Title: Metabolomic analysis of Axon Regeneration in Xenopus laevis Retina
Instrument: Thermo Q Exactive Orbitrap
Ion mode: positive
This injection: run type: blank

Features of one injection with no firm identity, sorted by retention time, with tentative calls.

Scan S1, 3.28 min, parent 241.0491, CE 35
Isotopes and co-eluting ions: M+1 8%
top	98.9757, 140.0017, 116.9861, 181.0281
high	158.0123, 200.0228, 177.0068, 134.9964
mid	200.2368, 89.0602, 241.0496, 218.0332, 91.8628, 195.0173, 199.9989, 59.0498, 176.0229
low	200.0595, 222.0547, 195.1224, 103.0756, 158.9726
Reads as calcium adduct ion (CaC8H13N2O4+). Estimated probability 0.88.

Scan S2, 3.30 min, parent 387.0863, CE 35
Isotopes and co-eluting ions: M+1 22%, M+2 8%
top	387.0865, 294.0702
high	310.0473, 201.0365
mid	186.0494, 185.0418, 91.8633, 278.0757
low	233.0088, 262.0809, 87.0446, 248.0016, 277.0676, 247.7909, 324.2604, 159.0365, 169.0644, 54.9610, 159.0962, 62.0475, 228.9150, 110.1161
Best ion formula, uncertain: C24H19OS2+. Estimated probability 0.88.
Fragment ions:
- 387.0865 C24H19OS2+ precursor
- 310.0473 C18H14OS2+•
- 278.0757 C18H14OS+•
- 277.0676 C18H13OS+
- 233.0088 C12H9OS2+
- 201.0365 C12H9OS+
- 186.0494 C12H10S+•
- 185.0418 C12H9S+
- 169.0644 C12H9O+

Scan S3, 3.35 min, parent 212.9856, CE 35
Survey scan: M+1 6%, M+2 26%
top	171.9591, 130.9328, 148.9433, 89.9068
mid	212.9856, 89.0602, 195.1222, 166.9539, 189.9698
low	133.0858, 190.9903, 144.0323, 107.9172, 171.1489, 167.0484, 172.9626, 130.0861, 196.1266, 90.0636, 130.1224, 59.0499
Reads as inorganic or metal-containing ion. Estimated probability 0.80.

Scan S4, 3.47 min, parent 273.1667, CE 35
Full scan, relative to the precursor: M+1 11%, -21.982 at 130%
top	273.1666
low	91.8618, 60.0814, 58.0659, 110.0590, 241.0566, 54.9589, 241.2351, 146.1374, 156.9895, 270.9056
The ion is C12H26NaO5+. This ion alone may not settle the call.

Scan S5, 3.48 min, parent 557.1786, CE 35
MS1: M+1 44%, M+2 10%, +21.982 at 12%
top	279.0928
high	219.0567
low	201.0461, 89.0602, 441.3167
The ion is C36H31O2P2+.

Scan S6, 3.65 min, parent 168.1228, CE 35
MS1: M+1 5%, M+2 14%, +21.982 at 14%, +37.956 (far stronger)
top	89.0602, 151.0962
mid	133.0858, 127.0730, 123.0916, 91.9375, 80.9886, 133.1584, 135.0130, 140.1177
[M+NH4]+ of C6H14O4, probably Triethylene glycol, OCCOCCOCCO. Estimated probability 0.79.
Fragment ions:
- 151.0962 C6H15O4+ loss of NH3
- 133.0858 C6H13O3+ loss of H2O + NH3
- 89.0602 C4H9O2+ loss of C2H9NO2
Ranked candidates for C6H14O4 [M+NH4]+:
- Triethylene glycol, OCCOCCOCCO, p=79%
- none of these, p=21%

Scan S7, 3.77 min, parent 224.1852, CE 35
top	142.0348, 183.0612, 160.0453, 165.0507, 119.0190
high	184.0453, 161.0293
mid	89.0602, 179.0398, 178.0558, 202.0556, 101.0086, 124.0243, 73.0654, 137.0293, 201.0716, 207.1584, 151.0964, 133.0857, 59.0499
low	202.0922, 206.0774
Best ion formula, uncertain: C10H26NO4+. This spectrum alone may not be enough to confirm it. Much of the strong signal is not assigned to this ion. The spectrum may be mixed.

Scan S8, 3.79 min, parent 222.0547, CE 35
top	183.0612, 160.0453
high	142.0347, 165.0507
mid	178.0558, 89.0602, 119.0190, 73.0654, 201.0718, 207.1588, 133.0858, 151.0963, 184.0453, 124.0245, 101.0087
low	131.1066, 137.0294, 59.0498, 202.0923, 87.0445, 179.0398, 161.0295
Low-mass fragments fit 89.0602 C4H9O2+, 73.0654 C4H9O+. Possible markers: 89.0602 (polyethylene glycol unit). Formula: undetermined. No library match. The spectrum may be mixed.

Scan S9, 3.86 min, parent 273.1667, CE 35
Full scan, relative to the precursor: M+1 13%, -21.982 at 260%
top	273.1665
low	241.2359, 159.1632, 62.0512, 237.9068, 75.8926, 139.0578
The ion is C12H26NaO5+. This ion alone may not settle the call.

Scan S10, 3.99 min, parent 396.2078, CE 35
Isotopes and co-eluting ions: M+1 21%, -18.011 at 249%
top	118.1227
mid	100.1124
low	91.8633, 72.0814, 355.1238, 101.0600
Low-mass fragments fit 118.1227 C6H16NO+, 100.1124 C6H14N+. Formula candidates: C24H31NO2P+ (score 0.17, explains 84%). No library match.

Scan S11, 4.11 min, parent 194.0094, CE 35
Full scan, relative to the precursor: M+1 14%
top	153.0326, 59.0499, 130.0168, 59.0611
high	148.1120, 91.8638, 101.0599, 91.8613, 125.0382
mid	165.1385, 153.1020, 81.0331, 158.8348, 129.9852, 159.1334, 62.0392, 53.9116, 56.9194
Formula: undetermined. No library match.

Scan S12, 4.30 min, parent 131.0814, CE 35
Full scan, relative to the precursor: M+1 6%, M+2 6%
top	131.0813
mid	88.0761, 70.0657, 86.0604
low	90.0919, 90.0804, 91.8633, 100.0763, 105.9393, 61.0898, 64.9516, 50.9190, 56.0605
Best ion formula, uncertain: C5H11N2O2+. Estimated probability 0.81.
Fragment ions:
- 131.0813 C5H11N2O2+ precursor
- 88.0761 C4H10NO+ loss of HNCO
- 86.0604 C4H8NO+ loss of CH3NO
- 70.0657 C4H8N+ loss of CH3NO2

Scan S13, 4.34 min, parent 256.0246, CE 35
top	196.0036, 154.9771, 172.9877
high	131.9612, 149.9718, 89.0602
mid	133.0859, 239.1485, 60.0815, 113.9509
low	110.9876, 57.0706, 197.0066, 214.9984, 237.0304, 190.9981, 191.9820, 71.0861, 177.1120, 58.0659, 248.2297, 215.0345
Losses from the precursor: C2H4O2 to 196.0036. Formula candidates: C8H11NNaO5S+ (score 0.09, explains 62%). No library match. The spectrum may be mixed.

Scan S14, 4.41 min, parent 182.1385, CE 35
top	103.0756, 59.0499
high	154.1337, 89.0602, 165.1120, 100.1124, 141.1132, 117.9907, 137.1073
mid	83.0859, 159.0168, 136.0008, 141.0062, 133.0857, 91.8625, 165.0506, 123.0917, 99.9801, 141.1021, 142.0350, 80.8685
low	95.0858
Best ion formula, uncertain: C7H20NO4+. This spectrum alone may not be enough to confirm it. Estimated probability 0.81. The spectrum may be mixed.
Fragment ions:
- 165.1120 C7H17O4+ loss of NH3
- 133.0857 C6H13O3+ loss of CH7NO
- 103.0756 C5H11O2+ loss of C2H9NO2
- 89.0602 C4H9O2+ loss of C3H11NO2
- 83.0859 C6H11+ loss of CH9NO4
- 59.0499 C3H7O+

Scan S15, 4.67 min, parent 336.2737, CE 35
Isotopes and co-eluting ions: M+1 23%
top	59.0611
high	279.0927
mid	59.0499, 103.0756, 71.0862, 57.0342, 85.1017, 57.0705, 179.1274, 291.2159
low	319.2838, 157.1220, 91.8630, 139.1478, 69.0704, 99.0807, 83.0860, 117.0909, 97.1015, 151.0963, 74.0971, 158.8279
Best ion formula, uncertain: C17H38NO5+. Much of the strong signal is not assigned to this ion.

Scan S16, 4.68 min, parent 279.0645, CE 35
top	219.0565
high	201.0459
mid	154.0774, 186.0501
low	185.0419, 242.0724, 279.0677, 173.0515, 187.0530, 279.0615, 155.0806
Reads as multiply charged ion. This ion alone may not settle the call. Estimated probability 0.90. The spectrum may be mixed.

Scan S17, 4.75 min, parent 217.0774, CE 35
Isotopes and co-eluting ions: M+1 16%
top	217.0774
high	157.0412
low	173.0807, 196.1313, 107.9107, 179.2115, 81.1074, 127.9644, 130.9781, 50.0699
Best ion formula, uncertain: C13H14OP+. A better scan would help confirm this.

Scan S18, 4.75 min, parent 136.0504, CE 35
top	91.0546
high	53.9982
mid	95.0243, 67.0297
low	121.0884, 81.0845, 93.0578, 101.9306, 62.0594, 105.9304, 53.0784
Best ion formula, uncertain: C6H6N3O+. This spectrum alone may not be enough to confirm it. The spectrum may be mixed.

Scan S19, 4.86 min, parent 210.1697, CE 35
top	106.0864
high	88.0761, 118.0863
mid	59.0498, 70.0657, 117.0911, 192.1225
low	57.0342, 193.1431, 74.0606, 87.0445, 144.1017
Best ion formula, uncertain: C9H24NO4+. Likely class: Organooxygen compounds. Estimated probability 0.89. The spectrum may be mixed.
Fragment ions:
- 117.0911 C6H13O2+ loss of C3H11NO2
- 59.0498 C3H7O+
- 57.0342 C3H5O+

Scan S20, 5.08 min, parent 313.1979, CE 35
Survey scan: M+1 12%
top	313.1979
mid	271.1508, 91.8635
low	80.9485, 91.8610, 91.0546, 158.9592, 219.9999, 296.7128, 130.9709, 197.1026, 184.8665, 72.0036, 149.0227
The ion is C15H30NaO5+. This ion alone may not settle the call.

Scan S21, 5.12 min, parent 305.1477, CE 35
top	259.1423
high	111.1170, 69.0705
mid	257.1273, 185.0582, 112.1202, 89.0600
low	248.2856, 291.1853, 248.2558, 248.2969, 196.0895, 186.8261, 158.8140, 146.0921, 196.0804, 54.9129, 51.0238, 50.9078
Losses from the precursor: CH2O2 to 259.1423. Low-mass fragments fit 111.1170 C8H15+, 89.0600 C4H9O2+, 69.0705 C5H9+. Formula: undetermined. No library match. The spectrum may be mixed.

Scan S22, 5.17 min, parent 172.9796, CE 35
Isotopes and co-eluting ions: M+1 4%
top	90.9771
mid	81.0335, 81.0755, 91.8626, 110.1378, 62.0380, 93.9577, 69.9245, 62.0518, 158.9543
Reads as salt cluster ion (C3H4O4Na3+). A better scan would help confirm this. Estimated probability 0.93.
